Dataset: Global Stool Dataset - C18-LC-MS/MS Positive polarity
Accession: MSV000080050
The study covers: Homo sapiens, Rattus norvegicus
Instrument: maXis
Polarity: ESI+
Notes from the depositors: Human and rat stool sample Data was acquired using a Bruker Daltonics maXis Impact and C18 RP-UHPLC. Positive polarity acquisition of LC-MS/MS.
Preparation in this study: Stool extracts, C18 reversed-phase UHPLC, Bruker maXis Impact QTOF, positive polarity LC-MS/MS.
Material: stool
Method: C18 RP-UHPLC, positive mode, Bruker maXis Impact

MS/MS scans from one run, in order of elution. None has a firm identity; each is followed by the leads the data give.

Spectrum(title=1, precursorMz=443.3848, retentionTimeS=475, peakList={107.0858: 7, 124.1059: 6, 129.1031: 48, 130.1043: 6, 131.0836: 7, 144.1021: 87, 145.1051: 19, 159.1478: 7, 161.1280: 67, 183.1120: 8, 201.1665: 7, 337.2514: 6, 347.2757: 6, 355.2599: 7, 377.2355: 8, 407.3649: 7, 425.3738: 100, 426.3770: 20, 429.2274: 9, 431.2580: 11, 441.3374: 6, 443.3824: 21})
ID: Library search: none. Ranked ion formulas (unconfirmed): C25H51N2O4+ 0.78. Top candidate: [M+H]+ of C25H50N2O4. If C25H51N2O4+: peaks explained: 425.3738 C25H49N2O3+, 407.3649 C25H47N2O2+, 183.1120 C9H15N2O2+, 161.1280 C7H17N2O2+, 159.1478 C8H19N2O+, 144.1021 C7H14NO2+, 129.1031 C6H13N2O+, 107.0858 C8H11+. Neutral losses: H2O to 425.3738.

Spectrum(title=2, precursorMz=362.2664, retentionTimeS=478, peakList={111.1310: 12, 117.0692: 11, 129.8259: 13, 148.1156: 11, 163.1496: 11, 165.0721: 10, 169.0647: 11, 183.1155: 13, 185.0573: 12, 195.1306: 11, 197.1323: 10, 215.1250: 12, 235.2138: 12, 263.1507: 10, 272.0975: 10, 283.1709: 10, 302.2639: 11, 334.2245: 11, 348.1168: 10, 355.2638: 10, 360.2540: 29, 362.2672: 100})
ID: Tentative composition C22H36NO3+. A better scan would help confirm this.

Spectrum(title=3, precursorMz=506.3299, retentionTimeS=486, peakList={129.0710: (10, "C10H9+"), 132.1014: (100, "C6H14NO2+"), 133.1030: 11, 145.1018: (13, "C11H13+"), 150.0589: (29, "C5H12NO2S+"), 155.0863: (10, "C12H11+"), 159.1163: (15, "C12H15+"), 161.1327: (12, "C12H17+"), 211.1499: (23, "C13H23S+"), 237.1651: 13, 255.1753: 12, 319.2416: 25, 320.2464: 17, 337.2530: 35, 338.2586: 13, 339.2696: 10, 340.2749: 10, 355.2631: 17, 356.2628: (10, "C20H38NO2S+"), 468.3508: 15, 486.3577: 18, 487.3598: 10})
ID: Tentative composition C29H48NO4S+. Another ion of the same compound would help confirm this. (p = 0.71)

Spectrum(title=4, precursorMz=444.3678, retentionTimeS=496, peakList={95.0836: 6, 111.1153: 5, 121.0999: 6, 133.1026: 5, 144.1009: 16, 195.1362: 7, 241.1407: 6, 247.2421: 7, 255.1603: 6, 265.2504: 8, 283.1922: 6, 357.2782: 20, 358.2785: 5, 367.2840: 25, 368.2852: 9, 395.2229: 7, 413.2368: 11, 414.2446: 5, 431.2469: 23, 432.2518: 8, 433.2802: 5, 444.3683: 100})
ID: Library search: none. Formula: undetermined. Fragments with one fitting formula: 111.1153 C8H15+.

Spectrum(title=5, precursorMz=365.3205, retentionTimeS=509, peakList={105.0691: (83, "C8H9+"), 119.0846: (37, "C9H11+"), 129.0702: (42, "C10H9+"), 131.0832: 42, 143.0834: 33, 145.1015: (100, "C11H13+"), 147.1160: (46, "C11H15+"), 149.1310: (40, "C11H17+"), 157.1014: (44, "C12H13+"), 159.1161: (49, "C12H15+"), 171.1185: 42, 173.1303: 45, 175.1460: 56, 185.1337: (75, "C14H17+"), 187.1475: (33, "C14H19+"), 197.1337: (39, "C15H17+"), 199.1460: (50, "C15H19+"), 213.1599: 52, 227.1779: (45, "C17H23+"), 253.1942: (61, "C19H25+"), 347.2723: 30, 365.3220: (65, "C27H41+ (precursor)")})
ID: Tentative composition C27H41+. (p = 0.80)

Spectrum(title=6, precursorMz=351.3377, retentionTimeS=514, peakList={93.0701: (9, "C7H9+"), 111.0807: (4, "C7H11O+"), 135.1171: (6, "C10H15+"), 149.1307: 7, 151.1462: 4, 154.1202: 11, 161.1293: 4, 172.1229: 4, 179.0524: 4, 179.1771: 4, 194.7755: 4, 205.1379: 4, 236.1445: 7, 245.1383: 4, 245.2247: 4, 263.2362: (8, "C18H31O+ (loss of C4H12N2)"), 325.1905: 4, 334.3115: (100, "C22H40NO+ (loss of NH3)"), 335.3138: 31, 336.3164: 5, 349.1862: 5, 351.3366: (27, "C22H43N2O+ (precursor)")})
ID: A weak lead: FA 18:2 amide of putrescine, C22H42N2O, [M+H]+. (p = 0.61)

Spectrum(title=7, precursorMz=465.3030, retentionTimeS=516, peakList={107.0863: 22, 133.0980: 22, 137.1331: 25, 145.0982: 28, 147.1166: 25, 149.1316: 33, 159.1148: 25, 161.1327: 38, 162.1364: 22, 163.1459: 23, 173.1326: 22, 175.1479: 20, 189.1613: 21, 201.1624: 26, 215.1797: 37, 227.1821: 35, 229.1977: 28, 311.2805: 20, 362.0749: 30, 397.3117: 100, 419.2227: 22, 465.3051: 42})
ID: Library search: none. Formula: undetermined. Fragments with one fitting formula: 173.1326 C13H17+, 161.1327 C12H17+, 147.1166 C11H15+, 137.1331 C10H17+, 107.0863 C8H11+.

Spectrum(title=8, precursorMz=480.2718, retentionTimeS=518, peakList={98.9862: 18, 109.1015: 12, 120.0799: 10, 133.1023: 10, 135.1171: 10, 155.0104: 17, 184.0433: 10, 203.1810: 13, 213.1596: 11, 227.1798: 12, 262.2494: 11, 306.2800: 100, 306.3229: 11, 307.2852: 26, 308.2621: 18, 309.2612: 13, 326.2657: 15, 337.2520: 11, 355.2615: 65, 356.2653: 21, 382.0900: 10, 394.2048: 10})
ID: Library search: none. Formula: undetermined. Fragments with one fitting formula: 135.1171 C10H15+, 109.1015 C8H13+.

Spectrum(title=9, precursorMz=504.3476, retentionTimeS=520, peakList={120.0796: (39, "C8H10N+"), 121.1013: (19, "C9H13+"), 132.1019: (100, "C6H14NO2+"), 133.1012: (20, "C10H13+"), 135.1174: (24, "C10H15+"), 147.1146: 30, 165.1291: 19, 166.0877: 26, 173.1309: (23, "C13H17+"), 177.1273: (19, "C12H17O+"), 201.1611: 20, 211.1515: 23, 214.1428: (22, "C11H20NO3+"), 215.1783: (40, "C16H23+"), 228.1621: 19, 229.1616: 24, 232.0538: 20, 254.1984: 23, 321.2611: 43, 339.2693: (47, "C24H35O+"), 470.3647: 74, 471.3626: 44})
ID: Tentative composition C33H46NO3+. Class: Steroids and steroid derivatives. (p = 0.76).
Ranked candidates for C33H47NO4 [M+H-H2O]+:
CC(CCC(=O)NC(Cc1ccccc1)C(=O)O)C1CCC2C3CC=C4CC(O)CCC4(C)C3CCC12C 0.15
other 0.85

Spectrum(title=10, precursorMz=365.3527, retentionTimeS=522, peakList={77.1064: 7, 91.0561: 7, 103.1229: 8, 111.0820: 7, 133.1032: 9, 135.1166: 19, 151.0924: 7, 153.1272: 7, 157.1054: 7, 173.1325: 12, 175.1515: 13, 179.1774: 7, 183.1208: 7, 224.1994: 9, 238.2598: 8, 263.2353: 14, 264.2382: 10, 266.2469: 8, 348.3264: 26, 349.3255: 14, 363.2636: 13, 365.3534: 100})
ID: Tentative composition C23H45N2O+.

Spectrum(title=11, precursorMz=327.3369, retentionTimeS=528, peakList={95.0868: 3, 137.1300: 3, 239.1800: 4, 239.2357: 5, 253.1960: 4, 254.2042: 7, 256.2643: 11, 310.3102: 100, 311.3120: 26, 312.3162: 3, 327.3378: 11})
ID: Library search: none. Ranked ion formulas (unconfirmed): C20H43N2O+ 0.84. Top candidate: [M+H]+ of C20H42N2O. If C20H43N2O+: assigned ions: 310.3102 C20H40NO+, 256.2643 C16H34NO+, 239.2357 C16H31O+. Neutral losses: NH3 to 310.3102.

Spectrum(title=12, precursorMz=341.3519, retentionTimeS=538, peakList={95.0827: 9, 103.1218: (15, "C5H15N2+"), 103.1390: 13, 107.0513: 9, 109.0999: (13, "C8H13+"), 111.1223: 9, 126.0930: 10, 136.0426: 10, 152.0098: 10, 189.1303: 9, 221.2237: 10, 239.1807: 9, 239.2370: (14, "C16H31O+"), 255.2014: 10, 256.2644: (31, "C16H34NO+ (loss of C5H11N)"), 257.2701: 9, 269.1948: 9, 324.3246: (100, "C21H42NO+ (loss of NH3)"), 325.3301: 29, 326.3230: 14, 339.2573: 10, 341.3524: (65, "C21H45N2O+ (precursor)")})
ID: C21H45N2O+; most likely C21H44N2O as [M+H]+. No structure assigned. (p = 0.75)

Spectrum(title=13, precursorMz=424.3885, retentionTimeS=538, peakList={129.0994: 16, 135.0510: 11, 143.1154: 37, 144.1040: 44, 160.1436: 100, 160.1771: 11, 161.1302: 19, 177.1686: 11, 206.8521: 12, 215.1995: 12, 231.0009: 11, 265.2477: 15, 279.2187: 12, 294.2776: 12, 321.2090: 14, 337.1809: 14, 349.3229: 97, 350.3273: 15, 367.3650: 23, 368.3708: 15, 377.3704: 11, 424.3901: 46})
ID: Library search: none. Formula: undetermined. Fragments with one fitting formula: 160.1436 C7H18N3O+.

Spectrum(title=14, precursorMz=286.3102, retentionTimeS=542, peakList={118.9197: 8, 131.0831: 7, 132.1013: 7, 135.1190: 7, 136.1214: 7, 136.9309: 28, 137.0785: 8, 140.9266: 8, 153.0210: 9, 154.9426: 7, 161.9680: 7, 165.0716: 7, 172.9506: 11, 190.9627: 8, 210.9656: 9, 228.9811: 13, 238.8640: 8, 267.2823: 9, 268.2988: (100, "C18H38N+ (loss of H2O)"), 269.0478: 9, 269.3033: 28, 284.2953: 18})
ID: Tentative composition C18H40NO+. (p = 0.88)

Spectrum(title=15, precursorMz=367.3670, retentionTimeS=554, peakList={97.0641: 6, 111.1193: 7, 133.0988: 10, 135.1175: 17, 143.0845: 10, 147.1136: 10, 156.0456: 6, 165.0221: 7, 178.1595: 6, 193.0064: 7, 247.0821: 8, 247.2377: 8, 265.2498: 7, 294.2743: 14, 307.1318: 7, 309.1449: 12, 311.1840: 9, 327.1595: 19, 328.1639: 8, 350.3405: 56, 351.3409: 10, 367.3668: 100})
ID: Probably FA 19:1 amide of putrescine, C23H46N2O, as [M+H]+.

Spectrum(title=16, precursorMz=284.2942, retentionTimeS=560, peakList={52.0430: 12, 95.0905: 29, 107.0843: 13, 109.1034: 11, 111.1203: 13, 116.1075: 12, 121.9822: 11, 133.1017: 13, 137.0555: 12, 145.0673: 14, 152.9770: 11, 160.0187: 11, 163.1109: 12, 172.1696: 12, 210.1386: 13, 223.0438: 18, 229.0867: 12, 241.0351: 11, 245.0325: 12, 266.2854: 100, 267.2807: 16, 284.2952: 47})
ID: Tentative composition C18H38NO+. Much of the strong signal is not assigned to this ion.

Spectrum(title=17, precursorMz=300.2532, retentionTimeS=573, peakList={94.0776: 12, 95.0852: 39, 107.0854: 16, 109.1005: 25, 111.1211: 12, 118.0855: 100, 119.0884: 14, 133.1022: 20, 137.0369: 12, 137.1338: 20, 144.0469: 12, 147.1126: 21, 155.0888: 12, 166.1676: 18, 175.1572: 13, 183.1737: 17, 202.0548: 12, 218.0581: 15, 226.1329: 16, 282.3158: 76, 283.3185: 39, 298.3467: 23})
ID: The ion is C17H34NO3+. Much of the strong signal is not assigned to this ion.

Spectrum(title=18, precursorMz=321.2405, retentionTimeS=576, peakList={91.0532: (5, "C7H7+"), 93.0692: (5, "C7H9+"), 95.0859: (5, "C7H11+"), 103.0536: (15, "C8H7+"), 104.0555: 4, 105.0698: (5, "C8H9+"), 107.0867: 3, 109.1000: 4, 119.0836: 5, 121.0646: (100, "C8H9O+"), 121.1003: 3, 122.0675: 16, 133.0998: (5, "C10H13+"), 138.0923: 4, 145.0993: 4, 149.1318: 3, 161.1339: 3, 200.2006: 4, 245.2231: 4, 246.2298: 4, 319.3096: 4, 321.2401: (5, "C20H33O3+ (precursor)")})
ID: Tentative composition C20H33O3+. A better scan would help confirm this. (p = 0.90)

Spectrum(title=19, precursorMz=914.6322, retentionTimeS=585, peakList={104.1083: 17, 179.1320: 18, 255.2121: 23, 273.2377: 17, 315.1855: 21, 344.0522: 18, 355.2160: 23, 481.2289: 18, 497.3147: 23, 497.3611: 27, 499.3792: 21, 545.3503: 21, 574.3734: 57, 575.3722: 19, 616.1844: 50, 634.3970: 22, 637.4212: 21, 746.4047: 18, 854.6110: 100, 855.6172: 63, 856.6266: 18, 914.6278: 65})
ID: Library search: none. Formula: undetermined. Neutral losses: C2H4O2 to 854.6110. Fragments with one fitting formula: 104.1083 C5H14NO+.

Spectrum(title=20, precursorMz=387.2637, retentionTimeS=588, peakList={73.0659: (7, "C4H9O+"), 118.0642: (11, "C8H8N+"), 121.0975: (8, "C4H13N2O2+"), 123.1169: (11, "C9H15+"), 132.0811: (15, "C9H10N+"), 146.0605: (31, "C9H8NO+"), 156.8263: 9, 159.0913: (35, "C10H11N2+"), 159.1222: 8, 163.1441: (9, "C7H19N2O2+"), 188.0698: (100, "C11H10NO2+"), 189.0733: 13, 190.0748: 12, 197.1346: 9, 205.1016: (11, "C16H13+"), 218.1577: 8, 243.2175: 9, 249.0657: 8, 263.2339: 8, 305.1140: 8, 335.1695: 9, 353.1758: 14})
ID: [M+H]+ of C23H34N2O3; probably N-Lauroyl Tryptophan, CCCCCCCCCCCC(=O)NC(Cc1c[nH]c2ccccc12)C(=O)O or a near isomer. Class: Carboxylic acids and derivatives. (p = 0.76).
Ranked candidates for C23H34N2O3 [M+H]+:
N-Lauroyl Tryptophan, CCCCCCCCCCCC(=O)NC(Cc1c[nH]c2ccccc12)C(=O)O 0.45
other 0.55

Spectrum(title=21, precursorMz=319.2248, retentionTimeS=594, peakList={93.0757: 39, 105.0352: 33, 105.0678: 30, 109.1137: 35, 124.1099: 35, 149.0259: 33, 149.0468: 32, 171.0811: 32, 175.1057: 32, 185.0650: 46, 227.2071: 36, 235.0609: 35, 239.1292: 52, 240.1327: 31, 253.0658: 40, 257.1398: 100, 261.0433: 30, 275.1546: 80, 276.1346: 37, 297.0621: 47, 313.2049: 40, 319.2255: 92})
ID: Tentative composition C18H32NaO3+. Another ion of the same compound would help confirm this. Much of the strong signal is not assigned to this ion.

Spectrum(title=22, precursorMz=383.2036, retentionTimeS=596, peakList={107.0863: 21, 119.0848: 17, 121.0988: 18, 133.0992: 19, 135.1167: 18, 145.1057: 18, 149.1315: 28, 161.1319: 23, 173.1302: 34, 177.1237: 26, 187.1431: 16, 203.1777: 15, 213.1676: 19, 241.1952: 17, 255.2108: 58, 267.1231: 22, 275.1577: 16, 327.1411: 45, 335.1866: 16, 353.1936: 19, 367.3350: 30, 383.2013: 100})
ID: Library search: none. Formula: undetermined. Neutral losses: CH2O to 353.1936, C4H8 to 327.1411. Fragments with one fitting formula: 135.1167 C10H15+, 107.0863 C8H11+.
